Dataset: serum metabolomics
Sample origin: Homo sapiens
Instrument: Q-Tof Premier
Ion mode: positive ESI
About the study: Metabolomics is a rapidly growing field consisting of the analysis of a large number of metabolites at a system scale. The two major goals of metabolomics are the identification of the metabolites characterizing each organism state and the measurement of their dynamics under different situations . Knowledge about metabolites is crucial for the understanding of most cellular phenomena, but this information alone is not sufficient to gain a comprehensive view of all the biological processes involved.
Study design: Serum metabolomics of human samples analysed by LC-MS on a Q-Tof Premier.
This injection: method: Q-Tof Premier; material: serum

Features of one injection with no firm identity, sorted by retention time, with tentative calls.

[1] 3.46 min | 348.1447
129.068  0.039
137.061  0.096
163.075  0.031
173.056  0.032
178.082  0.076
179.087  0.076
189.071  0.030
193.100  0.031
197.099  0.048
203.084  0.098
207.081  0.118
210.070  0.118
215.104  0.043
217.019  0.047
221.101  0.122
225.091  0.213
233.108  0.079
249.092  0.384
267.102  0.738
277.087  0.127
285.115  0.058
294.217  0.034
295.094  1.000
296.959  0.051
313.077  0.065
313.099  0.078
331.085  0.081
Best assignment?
Ion C18H22NO6+, likely [M+NH4]+ of C18H18O6; structure open. (p = 0.95).
Structure candidates for C18H18O6 [M+NH4]+, most likely first: O=C(O)CCc1ccc(O)c(-c2cc(CCC(=O)O)ccc2O)c1 (0.09); 2,2-bis(3-hydroxyphenyl)hexanedioic acid, O=C(O)CCCC(C(=O)O)(c1cccc(O)c1)c1cccc(O)c1 (0.04); O=C(O)CCc1cccc(O)c1-c1c(O)cccc1CCC(=O)O (in silico) (0.03); not listed (0.84)
Peak assignments: m/z 285.115 C17H17O4+ (CH5NO2 lost); m/z 277.087 C18H13O3+ (H9NO3 lost); m/z 267.102 C17H15O3+ (CH7NO3 lost); m/z 249.092 C17H13O2+ (CH9NO4 lost); m/z 225.091 C15H13O2+; m/z 221.101 C9H17O6+; m/z 207.081 C15H11O+; m/z 179.087 C14H11+; m/z 137.061 C8H9O2+

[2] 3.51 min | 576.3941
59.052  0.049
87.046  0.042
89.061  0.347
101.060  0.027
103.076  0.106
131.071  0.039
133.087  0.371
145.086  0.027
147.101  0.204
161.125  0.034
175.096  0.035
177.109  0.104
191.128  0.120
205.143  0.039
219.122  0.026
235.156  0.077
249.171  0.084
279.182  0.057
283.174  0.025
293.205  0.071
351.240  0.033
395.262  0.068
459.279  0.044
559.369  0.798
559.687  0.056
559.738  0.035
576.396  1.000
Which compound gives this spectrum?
Ion C26H58NO12+, likely [M+NH4]+ of C26H54O12; structure open. (p = 0.88).
Peak assignments: m/z 576.396 precursor; m/z 559.369 C26H55O12+ (NH3 lost); m/z 459.279 C20H43O11+; m/z 279.182 C13H27O6+; m/z 249.171 C12H25O5+; m/z 235.156 C11H23O5+; m/z 205.143 C10H21O4+; m/z 191.128 C9H19O4+; m/z 175.096 C8H15O4+; m/z 147.101 C7H15O3+; m/z 133.087 C6H13O3+; m/z 131.071 C6H11O3+; m/z 103.076 C5H11O2+; m/z 89.061 C4H9O2+; m/z 87.046 C4H7O2+

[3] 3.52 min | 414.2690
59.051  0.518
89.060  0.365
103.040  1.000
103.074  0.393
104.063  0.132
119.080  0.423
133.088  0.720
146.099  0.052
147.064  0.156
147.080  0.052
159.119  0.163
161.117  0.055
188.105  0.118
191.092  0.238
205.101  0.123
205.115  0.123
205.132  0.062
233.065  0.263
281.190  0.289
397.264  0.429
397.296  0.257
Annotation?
Tentative composition C18H40NO9+.

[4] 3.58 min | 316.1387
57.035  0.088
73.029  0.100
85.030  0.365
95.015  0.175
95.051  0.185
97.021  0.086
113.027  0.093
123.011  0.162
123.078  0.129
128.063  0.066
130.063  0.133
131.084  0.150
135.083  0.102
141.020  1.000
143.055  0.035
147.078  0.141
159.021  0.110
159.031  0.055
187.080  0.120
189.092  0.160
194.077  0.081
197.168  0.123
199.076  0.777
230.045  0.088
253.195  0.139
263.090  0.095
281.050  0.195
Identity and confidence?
Ion C14H22NO7+, likely [M+NH4]+ of C14H18O7; structure open.

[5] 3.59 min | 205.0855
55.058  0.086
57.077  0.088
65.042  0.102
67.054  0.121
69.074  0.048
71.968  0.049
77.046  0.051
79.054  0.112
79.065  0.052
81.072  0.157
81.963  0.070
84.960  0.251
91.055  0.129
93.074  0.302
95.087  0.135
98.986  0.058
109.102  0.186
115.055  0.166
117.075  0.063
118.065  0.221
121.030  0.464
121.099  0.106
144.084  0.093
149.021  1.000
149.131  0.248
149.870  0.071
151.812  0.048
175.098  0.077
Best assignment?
Tentative composition C12H13O3+. Some main peaks are unassigned, so the spectrum may be mixed.

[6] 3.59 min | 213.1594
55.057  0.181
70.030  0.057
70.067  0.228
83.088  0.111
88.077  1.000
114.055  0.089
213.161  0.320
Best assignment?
By mass alone: 88.077 C4H10NO+. Tentative formulas, best first: C11H21N2O2+ (score 0.34, explains 41%). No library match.

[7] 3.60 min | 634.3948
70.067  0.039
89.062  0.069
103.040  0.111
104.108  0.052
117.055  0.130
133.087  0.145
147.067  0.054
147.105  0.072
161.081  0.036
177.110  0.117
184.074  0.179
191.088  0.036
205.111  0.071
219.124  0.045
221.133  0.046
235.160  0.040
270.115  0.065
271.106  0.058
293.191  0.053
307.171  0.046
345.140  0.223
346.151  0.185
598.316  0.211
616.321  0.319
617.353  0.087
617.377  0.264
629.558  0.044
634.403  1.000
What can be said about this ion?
By mass alone: 117.055 C5H9O3+, 104.108 C5H14NO+. No formula scored well. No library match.

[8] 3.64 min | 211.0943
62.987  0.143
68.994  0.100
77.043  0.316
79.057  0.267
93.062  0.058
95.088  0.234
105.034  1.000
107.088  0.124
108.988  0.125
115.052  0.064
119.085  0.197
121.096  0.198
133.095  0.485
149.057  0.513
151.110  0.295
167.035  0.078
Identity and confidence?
Tentative composition C11H15O4+. This spectrum alone may not be enough to confirm it. Some main peaks are unassigned, so the spectrum may be mixed.

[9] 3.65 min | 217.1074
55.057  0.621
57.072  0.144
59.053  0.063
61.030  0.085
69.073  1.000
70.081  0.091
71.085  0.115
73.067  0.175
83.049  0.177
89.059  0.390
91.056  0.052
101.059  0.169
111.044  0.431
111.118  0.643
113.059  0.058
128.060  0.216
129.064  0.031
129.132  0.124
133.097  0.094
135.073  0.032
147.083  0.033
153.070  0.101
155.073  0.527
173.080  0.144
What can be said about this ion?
By mass alone: 111.118 C8H15+, 89.059 C4H9O2+, 71.085 C5H11+. No formula scored well. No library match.

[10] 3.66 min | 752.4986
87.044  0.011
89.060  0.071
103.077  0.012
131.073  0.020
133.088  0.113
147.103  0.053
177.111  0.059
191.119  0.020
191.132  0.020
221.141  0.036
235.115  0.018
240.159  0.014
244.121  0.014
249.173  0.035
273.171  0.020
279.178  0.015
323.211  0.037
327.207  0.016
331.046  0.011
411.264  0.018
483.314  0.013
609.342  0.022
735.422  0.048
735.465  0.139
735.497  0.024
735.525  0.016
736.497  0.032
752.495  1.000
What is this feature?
By mass alone: 89.060 C4H9O2+, 87.044 C4H7O2+. No formula scored well. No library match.

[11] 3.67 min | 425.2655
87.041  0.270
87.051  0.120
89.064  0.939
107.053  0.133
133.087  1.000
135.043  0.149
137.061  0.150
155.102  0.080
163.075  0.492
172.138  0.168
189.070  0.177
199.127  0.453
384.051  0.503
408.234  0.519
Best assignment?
Tentative composition C20H42O7P+.

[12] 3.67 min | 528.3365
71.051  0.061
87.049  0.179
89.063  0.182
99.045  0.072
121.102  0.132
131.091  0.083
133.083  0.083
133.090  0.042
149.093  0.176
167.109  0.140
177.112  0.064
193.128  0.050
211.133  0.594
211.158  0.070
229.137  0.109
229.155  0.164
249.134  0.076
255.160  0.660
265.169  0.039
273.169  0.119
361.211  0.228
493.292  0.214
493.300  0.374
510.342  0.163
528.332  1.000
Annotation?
Neutral losses: H2O + NH3 to 493.300. By mass alone: 121.102 C9H13+, 71.051 C4H7O+. No formula scored well. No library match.

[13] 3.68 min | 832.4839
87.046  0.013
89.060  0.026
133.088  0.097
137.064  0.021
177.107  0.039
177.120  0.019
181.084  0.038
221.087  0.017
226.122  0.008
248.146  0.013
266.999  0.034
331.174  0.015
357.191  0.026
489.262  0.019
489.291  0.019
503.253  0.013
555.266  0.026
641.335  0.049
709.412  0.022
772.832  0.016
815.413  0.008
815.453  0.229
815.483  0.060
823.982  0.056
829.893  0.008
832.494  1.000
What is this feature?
By mass alone: 89.060 C4H9O2+, 87.046 C4H7O2+. No formula scored well. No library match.

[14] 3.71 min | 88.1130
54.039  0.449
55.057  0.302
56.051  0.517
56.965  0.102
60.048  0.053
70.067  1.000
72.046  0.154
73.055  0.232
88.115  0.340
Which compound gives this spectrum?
No formula scored well. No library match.

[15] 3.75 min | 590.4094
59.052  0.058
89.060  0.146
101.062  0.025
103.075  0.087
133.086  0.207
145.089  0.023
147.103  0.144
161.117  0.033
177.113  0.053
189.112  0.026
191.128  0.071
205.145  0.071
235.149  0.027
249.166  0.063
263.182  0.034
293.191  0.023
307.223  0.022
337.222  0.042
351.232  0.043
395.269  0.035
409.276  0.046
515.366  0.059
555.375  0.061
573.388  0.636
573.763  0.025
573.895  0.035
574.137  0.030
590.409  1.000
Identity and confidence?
Tentative composition C34H56NO7+. This spectrum alone may not be enough to confirm it. (p = 0.54).
Peak assignments: m/z 590.409 precursor; m/z 555.375 C34H51O6+ (H2O + NH3 lost); m/z 337.222 C16H33O7+; m/z 263.182 C20H23+; m/z 249.166 C19H21+; m/z 235.149 C18H19+; m/z 205.145 C10H21O4+; m/z 191.128 C9H19O4+; m/z 189.112 C9H17O4+; m/z 161.117 C8H17O3+; m/z 147.103 C7H15O3+; m/z 103.075 C5H11O2+
